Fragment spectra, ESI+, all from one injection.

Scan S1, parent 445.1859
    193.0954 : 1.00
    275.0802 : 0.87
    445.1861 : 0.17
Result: Best ion formula, uncertain: C23H26N4NaO4+. Estimated probability 0.62. Retention 154 s.
Assigned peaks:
- 445.1861 C23H26N4NaO4+ (precursor)
- 275.0802 C15H12N2NaO2+
- 193.0954 C8H14N2NaO2+

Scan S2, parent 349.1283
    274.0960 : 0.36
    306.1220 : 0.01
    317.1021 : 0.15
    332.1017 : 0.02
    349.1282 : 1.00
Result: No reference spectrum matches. Tentative formulas, best first: C17H18N4NaO3+ (score 0.34, explains 100%); C14H22KN4O4+ (score 0.08, explains 94%). Neutral losses: CH4O to 317.1021, C2H5NO2 to 274.0960. Retention 162 s.

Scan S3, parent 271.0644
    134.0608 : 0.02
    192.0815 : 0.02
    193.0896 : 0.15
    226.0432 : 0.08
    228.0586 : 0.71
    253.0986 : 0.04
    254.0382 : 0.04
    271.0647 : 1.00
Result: Tentatively 2-chlorobenzo[b][1]benzazepine-11-carboxamide, NC(=O)N1c2ccccc2C=Cc2ccc(Cl)cc21 (C15H11ClN2O, [M+H]+). Estimated probability 0.56. Retention 172 s.
Candidates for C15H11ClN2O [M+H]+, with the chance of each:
- 2-chlorobenzo[b][1]benzazepine-11-carboxamide, NC(=O)N1c2ccccc2C=Cc2ccc(Cl)cc21 (0.56)
- 3-chlorobenzo[b][1]benzazepine-11-carboxamide, NC(=O)N1c2ccccc2C=Cc2cc(Cl)ccc21 (0.19)
- 4-chlorobenzo[b][1]benzazepine-11-carboxamide, NC(=O)N1c2ccccc2C=Cc2c(Cl)cccc21 (0.04)
- something else (0.21)
Assigned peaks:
- 271.0647 C15H12ClN2O+ (precursor)
- 254.0382 C15H9ClNO+ loss of NH3
- 228.0586 C14H11ClN+ loss of HNCO
- 226.0432 C14H9ClN+ loss of CH3NO
- 193.0896 C14H11N+•

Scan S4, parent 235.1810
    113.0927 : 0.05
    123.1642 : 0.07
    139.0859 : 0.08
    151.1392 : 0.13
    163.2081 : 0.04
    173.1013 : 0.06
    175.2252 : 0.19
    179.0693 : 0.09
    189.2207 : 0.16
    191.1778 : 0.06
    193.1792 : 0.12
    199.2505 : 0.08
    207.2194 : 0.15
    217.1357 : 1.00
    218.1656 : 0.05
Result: Best ion formula, uncertain: C14H23N2O+. This scan alone may not settle the call. Retention 222 s.

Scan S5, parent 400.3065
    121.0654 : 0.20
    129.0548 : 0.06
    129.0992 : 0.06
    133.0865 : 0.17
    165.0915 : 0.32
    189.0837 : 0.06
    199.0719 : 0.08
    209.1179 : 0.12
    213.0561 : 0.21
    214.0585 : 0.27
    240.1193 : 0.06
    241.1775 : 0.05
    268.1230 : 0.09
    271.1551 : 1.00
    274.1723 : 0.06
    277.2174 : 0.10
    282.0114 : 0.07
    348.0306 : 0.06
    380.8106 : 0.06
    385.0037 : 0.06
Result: Best ion formula, uncertain: C22H42NO5+. This scan alone may not settle the call. Estimated probability 0.75. Retention 223 s.
Assigned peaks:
- 271.1551 C14H23O5+
- 209.1179 C12H17O3+
- 165.0915 C10H13O2+
- 129.0548 C6H9O3+
- 121.0654 C8H9O+

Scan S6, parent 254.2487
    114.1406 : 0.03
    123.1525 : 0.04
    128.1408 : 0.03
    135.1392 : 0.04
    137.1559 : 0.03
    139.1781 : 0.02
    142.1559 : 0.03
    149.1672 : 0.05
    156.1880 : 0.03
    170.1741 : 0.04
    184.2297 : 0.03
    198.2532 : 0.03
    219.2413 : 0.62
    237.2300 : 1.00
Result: Ion formula C16H32NO+; adduct and structure open. This scan alone may not settle the call. Some main peaks are unassigned, so the spectrum may be mixed. Retention 464 s.

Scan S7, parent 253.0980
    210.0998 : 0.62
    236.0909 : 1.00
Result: Ion formula C15H13N2O2+; adduct and structure open. This scan alone may not settle the call. Some main peaks are unassigned, so the spectrum may be mixed. Retention 516 s.

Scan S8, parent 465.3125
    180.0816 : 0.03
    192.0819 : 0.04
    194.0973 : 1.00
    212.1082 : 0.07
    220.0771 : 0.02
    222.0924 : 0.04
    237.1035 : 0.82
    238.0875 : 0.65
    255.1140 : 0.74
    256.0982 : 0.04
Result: Best ion formula, uncertain: C29H41N2O3+. Estimated probability 0.79. Retention 651 s.
Assigned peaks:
- 256.0982 C15H14NO3+
- 255.1140 C15H15N2O2+
- 238.0875 C15H12NO2+
- 237.1035 C15H13N2O+
- 212.1082 C14H14NO+
- 194.0973 C14H12N+

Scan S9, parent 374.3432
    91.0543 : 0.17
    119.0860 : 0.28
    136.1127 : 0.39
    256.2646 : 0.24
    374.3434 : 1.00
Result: C25H44NO+; most likely C25H43NO as [M+H]+. No structure assigned. Estimated probability 0.79. Retention 725 s.
Assigned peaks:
- 374.3434 C25H44NO+ (precursor)
- 256.2646 C16H34NO+
- 136.1127 C9H14N+
- 119.0860 C9H11+
- 91.0543 C7H7+

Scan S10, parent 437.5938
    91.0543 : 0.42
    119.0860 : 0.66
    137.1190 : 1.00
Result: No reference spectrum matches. No confident formula. Low-mass fragments fit 119.0860 C9H11+, 91.0543 C7H7+. Commonly read as 91.0543 (benzyl or tropylium), though other structures fit. Retention 849 s.

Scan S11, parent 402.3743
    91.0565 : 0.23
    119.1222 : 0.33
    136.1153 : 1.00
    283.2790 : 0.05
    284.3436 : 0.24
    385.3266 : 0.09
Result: Ion formula C27H48NO+; adduct and structure open. This scan alone may not settle the call. Retention 873 s.

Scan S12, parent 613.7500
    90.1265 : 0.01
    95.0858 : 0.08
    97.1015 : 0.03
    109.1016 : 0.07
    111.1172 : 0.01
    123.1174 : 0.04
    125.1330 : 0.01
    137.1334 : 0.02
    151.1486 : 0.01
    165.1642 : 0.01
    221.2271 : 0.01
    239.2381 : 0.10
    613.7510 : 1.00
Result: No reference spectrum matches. No confident formula. Low-mass fragments fit 165.1642 C12H21+, 151.1486 C11H19+, 137.1334 C10H17+, 125.1330 C9H17+, 123.1174 C9H15+, 111.1172 C8H15+, 109.1016 C8H13+, 97.1015 C7H13+, 95.0858 C7H11+. Retention 1434 s.

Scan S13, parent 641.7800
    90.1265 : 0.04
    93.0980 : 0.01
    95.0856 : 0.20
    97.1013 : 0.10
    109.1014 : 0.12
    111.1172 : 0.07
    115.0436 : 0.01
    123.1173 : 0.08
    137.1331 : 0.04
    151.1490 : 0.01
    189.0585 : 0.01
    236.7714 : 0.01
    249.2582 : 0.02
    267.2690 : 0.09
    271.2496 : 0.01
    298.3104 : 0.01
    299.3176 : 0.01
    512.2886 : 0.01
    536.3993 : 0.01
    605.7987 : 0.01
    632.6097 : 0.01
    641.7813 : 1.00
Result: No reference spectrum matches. No confident formula. Low-mass fragments fit 151.1490 C11H19+, 137.1331 C10H17+, 123.1173 C9H15+, 111.1172 C8H15+, 109.1014 C8H13+, 97.1013 C7H13+, 95.0856 C7H11+. Retention 1483 s.

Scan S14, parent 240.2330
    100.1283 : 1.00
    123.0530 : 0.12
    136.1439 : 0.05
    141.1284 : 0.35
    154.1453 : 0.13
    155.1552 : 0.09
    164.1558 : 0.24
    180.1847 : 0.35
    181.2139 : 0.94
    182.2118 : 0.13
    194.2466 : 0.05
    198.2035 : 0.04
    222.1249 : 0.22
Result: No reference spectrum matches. No confident formula. Low-mass fragments fit 141.1284 C9H17O+. Retention 1515 s.

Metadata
Mass spectrometer: LTQ Velos ETD
Method: lipidomics LC-MS/MS positive mode
Run type: pooled QC
Study: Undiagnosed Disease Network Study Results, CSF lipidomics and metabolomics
